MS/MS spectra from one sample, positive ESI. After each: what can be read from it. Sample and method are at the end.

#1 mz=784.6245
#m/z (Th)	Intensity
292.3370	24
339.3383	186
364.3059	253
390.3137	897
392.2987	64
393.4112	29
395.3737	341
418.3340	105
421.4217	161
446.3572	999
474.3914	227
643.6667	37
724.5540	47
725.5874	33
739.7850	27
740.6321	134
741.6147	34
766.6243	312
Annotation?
Best ion formula, uncertain: C45H87NO7P+. Retention 24.1 min.

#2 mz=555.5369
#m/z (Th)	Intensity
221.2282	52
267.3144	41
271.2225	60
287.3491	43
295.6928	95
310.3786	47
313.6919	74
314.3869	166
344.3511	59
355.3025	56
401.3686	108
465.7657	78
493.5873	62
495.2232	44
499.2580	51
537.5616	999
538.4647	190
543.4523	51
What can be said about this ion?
Best ion formula, uncertain: C35H71O4+. This ion alone may not settle the call. Much of the strong signal is not assigned to this ion. Retention 24.4 min.

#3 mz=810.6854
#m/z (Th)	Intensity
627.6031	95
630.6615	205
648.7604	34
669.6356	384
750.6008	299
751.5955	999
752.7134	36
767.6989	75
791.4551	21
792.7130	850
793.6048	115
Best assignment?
Best ion formula, uncertain: C48H92NO8+. A better scan would help confirm this. Retention 23.9 min.

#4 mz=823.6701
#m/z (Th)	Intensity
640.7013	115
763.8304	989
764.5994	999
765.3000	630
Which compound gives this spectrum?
Best ion formula, uncertain: C46H93N2NaO6P+. Much of the strong signal is not assigned to this ion. Retention 24.0 min.

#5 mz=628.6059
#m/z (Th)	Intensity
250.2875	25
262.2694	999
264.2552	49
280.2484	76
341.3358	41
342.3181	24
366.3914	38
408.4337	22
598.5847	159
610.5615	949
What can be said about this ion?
The ion is C42H78NO2+. A better scan would help confirm this. Much of the strong signal is not assigned to this ion. Retention 23.8 min.

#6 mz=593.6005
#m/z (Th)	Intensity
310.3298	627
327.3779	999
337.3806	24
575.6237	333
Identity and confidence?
The ion is C38H77N2O2+. A better scan would help confirm this. Much of the strong signal is not assigned to this ion. Retention 24.2 min.

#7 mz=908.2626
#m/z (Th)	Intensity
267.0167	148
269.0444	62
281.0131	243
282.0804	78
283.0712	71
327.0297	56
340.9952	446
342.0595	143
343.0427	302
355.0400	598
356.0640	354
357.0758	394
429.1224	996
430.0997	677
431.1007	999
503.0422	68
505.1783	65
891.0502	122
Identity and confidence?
Likely siloxane background ion. A better scan would help confirm this. Retention 24.3 min.

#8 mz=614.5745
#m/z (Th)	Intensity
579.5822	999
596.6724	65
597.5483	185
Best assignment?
Likely inorganic or metal-containing ion. Retention 24.4 min.

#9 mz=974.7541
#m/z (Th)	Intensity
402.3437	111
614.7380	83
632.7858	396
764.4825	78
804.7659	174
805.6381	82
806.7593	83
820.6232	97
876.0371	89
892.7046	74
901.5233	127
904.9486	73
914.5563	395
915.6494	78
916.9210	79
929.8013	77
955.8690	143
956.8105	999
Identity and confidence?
Best ion formula, uncertain: C54H104NO13+. A better scan would help confirm this. Much of the strong signal is not assigned to this ion. Retention 24.2 min.

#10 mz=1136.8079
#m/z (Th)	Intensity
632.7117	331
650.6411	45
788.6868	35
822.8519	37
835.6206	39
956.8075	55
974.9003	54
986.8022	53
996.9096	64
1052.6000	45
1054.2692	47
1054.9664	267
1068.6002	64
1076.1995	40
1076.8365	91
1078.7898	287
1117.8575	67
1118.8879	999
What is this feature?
Best ion formula, uncertain: C60H114NO18+. A better scan would help confirm this. Much of the strong signal is not assigned to this ion. Retention 23.9 min.

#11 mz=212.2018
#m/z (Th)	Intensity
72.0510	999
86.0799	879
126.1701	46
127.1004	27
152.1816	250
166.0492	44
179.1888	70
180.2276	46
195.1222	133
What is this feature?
Best ion formula, uncertain: C13H26NO+. Much of the strong signal is not assigned to this ion. Retention 24.0 min.

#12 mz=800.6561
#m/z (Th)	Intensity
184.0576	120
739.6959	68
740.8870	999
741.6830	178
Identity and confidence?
Best ion formula, uncertain: C46H91NO7P+. A better scan would help confirm this. Much of the strong signal is not assigned to this ion. Retention 24.1 min.

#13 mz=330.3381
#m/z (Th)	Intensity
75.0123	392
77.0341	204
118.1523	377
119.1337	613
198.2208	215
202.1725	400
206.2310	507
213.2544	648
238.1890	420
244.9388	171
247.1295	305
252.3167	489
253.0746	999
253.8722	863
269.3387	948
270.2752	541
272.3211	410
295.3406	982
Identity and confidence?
Best ion formula, uncertain: C20H44NO2+. Much of the strong signal is not assigned to this ion. Retention 24.1 min.

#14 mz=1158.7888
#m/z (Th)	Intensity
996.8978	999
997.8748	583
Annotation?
Best ion formula, uncertain: C60H113NNaO18+. This ion alone may not settle the call. Retention 23.9 min.

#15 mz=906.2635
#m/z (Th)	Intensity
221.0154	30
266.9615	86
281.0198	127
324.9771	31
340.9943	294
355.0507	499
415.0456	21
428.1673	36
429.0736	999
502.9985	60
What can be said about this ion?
Likely siloxane background ion. A better scan would help confirm this. Retention 24.3 min.

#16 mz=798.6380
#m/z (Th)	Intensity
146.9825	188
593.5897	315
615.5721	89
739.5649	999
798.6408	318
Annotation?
Probably PC O-36:0, C44H90NO7P, as [M+Na]+. Retention 24.1 min.

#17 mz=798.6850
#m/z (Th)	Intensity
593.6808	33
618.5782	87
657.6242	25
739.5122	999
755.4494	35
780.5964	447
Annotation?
Best ion formula, uncertain: C47H92NO8+. A better scan would help confirm this. Much of the strong signal is not assigned to this ion. Retention 24.2 min.

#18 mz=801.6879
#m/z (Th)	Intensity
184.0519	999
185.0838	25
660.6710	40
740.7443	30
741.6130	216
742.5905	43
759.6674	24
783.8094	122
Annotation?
Probably SM 41:1;O2, C46H93N2O6P, as [M+H]+. A better scan would help confirm this. Retention 24.0 min.

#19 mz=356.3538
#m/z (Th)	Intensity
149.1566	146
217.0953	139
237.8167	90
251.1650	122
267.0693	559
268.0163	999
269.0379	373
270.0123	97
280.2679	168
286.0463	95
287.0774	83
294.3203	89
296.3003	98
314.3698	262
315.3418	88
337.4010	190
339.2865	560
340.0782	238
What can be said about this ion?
Best ion formula, uncertain: C22H46NO2+. Much of the strong signal is not assigned to this ion. Retention 23.9 min.

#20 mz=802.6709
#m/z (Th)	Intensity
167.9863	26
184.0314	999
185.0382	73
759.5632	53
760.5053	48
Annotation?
Tentatively the lipid PC O-38:1 (C46H92NO7P, [M+H]+). Retention 24.1 min.

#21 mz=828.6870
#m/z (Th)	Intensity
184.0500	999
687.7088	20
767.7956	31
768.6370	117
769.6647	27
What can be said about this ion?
Best ion formula, uncertain: C48H95NO7P+. A better scan would help confirm this. Retention 24.1 min.

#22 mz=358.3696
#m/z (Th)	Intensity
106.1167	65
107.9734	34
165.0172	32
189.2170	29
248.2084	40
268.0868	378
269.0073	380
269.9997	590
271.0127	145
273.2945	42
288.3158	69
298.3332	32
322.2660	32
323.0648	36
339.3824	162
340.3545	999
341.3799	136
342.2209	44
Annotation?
Best ion formula, uncertain: C22H48NO2+. Much of the strong signal is not assigned to this ion. Retention 23.8 min.

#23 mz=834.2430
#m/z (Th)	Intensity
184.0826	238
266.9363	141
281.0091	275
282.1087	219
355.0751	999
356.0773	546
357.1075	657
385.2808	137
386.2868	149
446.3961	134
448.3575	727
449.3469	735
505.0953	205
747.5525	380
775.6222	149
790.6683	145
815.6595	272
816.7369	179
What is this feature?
Likely siloxane background ion. A better scan would help confirm this. Retention 23.9 min.

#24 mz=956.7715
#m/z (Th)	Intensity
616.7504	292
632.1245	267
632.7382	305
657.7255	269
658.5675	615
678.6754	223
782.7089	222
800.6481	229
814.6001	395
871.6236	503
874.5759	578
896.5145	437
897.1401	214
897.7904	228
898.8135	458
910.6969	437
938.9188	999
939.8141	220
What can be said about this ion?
Best ion formula, uncertain: C62H102NO6+. A better scan would help confirm this. Retention 23.8 min.

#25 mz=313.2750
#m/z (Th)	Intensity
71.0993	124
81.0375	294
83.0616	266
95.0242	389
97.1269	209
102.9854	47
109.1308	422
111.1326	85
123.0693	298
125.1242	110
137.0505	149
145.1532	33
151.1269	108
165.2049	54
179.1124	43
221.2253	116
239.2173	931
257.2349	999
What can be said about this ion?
Best ion formula, uncertain: C19H37O3+. A better scan would help confirm this. Much of the strong signal is not assigned to this ion. Retention 24.4 min.

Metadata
Organism: Homo sapiens
Mass spectrometer: LTQ Orbitrap Velos
Preparation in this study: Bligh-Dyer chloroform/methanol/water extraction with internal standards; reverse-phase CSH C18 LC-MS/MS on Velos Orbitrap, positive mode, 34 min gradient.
Study design: Lipidomics of human HEK293T cells to see how SARS-CoV-2 changes host lipids. Cells were either infected with SARS-CoV-2 or mock-infected, or transfected with individual viral proteins or an empty vector control.
Sample: strain: HEK293T; time: 48 h; material: cells; treatment: viral protein NSP12 plasmid
Data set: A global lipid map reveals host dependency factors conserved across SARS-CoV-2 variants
